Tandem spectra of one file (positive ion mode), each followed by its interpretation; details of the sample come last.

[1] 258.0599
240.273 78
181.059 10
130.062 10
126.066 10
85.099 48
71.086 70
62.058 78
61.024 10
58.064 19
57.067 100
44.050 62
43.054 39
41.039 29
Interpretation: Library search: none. Formula: undetermined. Fragments with one fitting formula: 58.064 C3H8N+, 44.050 C2H6N+, 43.054 C3H7+, 41.039 C3H5+. tR 132 s.

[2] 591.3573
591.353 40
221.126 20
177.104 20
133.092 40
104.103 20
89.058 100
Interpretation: Likely HO-PEG13-OH, OCCOCCOCCOCCOCCOCCOCCOCCOCCOCCOCCOCCOCCO (C26H54O14, [M+H]+). tR 129 s.
Peaks:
- 89.058 C4H9O2+ (*CCOCCO)
- 591.353 precursor
Possible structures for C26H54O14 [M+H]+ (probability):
- HO-PEG13-OH, OCCOCCOCCOCCOCCOCCOCCOCCOCCOCCOCCOCCOCCO (72%)
- other (28%)

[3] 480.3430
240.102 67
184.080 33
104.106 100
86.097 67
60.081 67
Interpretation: Ion C24H51NO6P+, likely [M+H]+ of C24H50NO6P; structure open. Likely class: Glycerophospholipids. tR 127 s.
Peaks:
- 60.081 C3H10N+
- 86.097 C5H12N+
- 104.106 C5H14NO+

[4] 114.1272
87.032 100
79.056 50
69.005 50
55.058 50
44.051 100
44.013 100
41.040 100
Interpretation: Best ion formula, uncertain: C7H16N+. Much of the strong signal is not assigned to this ion. The spectrum may be mixed. tR 131 s.

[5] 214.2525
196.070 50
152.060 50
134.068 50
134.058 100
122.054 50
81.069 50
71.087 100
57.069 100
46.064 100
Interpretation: Ion C14H32N+, likely [M+H]+ of C14H31N; structure open. tR 130 s.

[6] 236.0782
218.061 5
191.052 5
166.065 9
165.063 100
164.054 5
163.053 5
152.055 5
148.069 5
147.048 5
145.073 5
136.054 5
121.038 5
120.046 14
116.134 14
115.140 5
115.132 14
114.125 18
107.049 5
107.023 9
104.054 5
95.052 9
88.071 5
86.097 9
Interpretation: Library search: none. Formula: undetermined. Fragments with one fitting formula: 86.097 C5H12N+. tR 131 s.

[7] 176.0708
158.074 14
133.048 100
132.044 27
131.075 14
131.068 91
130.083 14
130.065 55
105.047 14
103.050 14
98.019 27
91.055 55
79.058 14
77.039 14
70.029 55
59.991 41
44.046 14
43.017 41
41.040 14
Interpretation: Ion formula C10H10NO2+; adduct and structure open. This scan alone may not settle the call. Much of the strong signal is not assigned to this ion. tR 130 s.

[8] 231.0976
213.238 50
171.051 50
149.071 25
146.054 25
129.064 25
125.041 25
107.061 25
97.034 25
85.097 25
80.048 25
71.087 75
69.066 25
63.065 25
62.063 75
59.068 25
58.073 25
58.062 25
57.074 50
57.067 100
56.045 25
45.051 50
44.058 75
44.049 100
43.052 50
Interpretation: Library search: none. Formula: undetermined. Fragments with one fitting formula: 71.087 C5H11+, 44.049 C2H6N+. tR 132 s.

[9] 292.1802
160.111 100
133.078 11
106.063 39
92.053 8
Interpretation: Tentatively CN(N=CC1=[N+](C)c2ccccc2C1(C)C)c1ccccc1 (C19H22N3, [M]+). This scan alone may not settle the call. tR 128 s.
Peaks:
- 160.111 C11H14N+
Possible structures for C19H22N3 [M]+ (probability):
- CN(N=CC1=[N+](C)c2ccccc2C1(C)C)c1ccccc1 (59%)
- other (41%)

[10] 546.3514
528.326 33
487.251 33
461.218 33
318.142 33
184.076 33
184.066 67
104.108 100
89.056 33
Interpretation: Best ion formula, uncertain: C26H54NNaO7P+. tR 134 s.

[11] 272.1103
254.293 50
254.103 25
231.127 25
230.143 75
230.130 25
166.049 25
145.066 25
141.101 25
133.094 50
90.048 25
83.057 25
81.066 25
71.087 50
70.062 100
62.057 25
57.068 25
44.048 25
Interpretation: Best ion formula, uncertain: C10H19NNaO6+. This ion alone may not settle the call. The spectrum may be mixed. tR 134 s.

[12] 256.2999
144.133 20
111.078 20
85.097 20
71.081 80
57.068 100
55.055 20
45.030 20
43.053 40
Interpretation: Best ion formula, uncertain: C17H38N+. Likely class: Organonitrogen compounds. tR 130 s.
Peaks:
- 43.053 C3H7+
- 55.055 C4H7+
- 57.068 C4H9+

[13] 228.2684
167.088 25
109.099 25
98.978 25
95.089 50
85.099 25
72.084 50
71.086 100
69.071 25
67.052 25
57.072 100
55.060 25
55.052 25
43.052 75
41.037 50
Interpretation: Best ion formula, uncertain: C15H34N+. This spectrum alone may not be enough to confirm it. Much of the strong signal is not assigned to this ion. tR 133 s.

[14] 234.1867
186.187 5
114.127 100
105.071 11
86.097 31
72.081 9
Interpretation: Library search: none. Ranked ion formulas (unconfirmed): C15H24NO+, score 0.36; C12H28NOS+, score 0.12. Fragments with one fitting formula: 114.127 C7H16N+, 86.097 C5H12N+, 72.081 C4H10N+. Possible markers: 86.097 (leucine or isoleucine immonium). tR 131 s.

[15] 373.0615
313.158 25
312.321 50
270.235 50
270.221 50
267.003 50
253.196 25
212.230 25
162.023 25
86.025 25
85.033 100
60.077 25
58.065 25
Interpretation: Ion formula C16H18KN2O4S+; adduct and structure open. This ion alone may not settle the call. The spectrum may be mixed. tR 132 s.

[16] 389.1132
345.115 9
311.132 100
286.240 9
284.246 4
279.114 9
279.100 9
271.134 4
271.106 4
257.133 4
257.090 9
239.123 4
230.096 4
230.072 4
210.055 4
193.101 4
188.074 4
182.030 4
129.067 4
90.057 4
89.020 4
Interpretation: Ion formula C17H22N2NaO5S+; adduct and structure open. tR 133 s.

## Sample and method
Source: Homo sapiens
MS platform: ABI Sciex 6600 TripleTOF
Study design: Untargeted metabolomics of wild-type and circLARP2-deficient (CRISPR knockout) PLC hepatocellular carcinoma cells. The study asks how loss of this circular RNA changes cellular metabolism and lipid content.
Material: Cultured cells
Strain: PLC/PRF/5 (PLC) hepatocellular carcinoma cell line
Genotype: wild type
Run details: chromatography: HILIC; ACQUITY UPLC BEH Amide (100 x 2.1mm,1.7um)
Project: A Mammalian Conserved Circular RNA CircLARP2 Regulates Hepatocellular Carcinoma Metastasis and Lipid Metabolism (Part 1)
